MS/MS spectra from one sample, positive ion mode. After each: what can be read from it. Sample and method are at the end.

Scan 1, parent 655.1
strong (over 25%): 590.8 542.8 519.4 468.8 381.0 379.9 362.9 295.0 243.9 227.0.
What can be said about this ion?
Likely inorganic or metal-containing ion. Elutes at 9.7 min.

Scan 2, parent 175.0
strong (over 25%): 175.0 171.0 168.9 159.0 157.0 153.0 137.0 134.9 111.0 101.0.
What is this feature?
Likely inorganic or metal-containing ion. Elutes at 13.5 min.

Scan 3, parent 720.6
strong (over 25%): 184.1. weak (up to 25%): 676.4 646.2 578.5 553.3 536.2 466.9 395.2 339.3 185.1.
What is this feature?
Likely the lipid PC 31:0 (C39H78NO8P, [M+H]+). Elutes at 8.0 min.

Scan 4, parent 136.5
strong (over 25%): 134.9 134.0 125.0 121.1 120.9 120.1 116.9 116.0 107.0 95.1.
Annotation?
Likely inorganic or metal-containing ion. Elutes at 5.3 min.

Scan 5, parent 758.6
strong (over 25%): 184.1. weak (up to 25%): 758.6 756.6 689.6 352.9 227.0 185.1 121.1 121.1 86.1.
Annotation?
Ion C42H81NO8P+, likely [M+H]+ of C42H80NO8P; structure open. Elutes at 10.1 min.

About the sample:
Species: Homo sapiens
Instrument: maXis
Sample: extract: ethyl acetate then methanol; clinical group: cystic fibrosis; material: sputum; method: Bruker maXis qTOF, positive mode, LC-MS/MS
Study: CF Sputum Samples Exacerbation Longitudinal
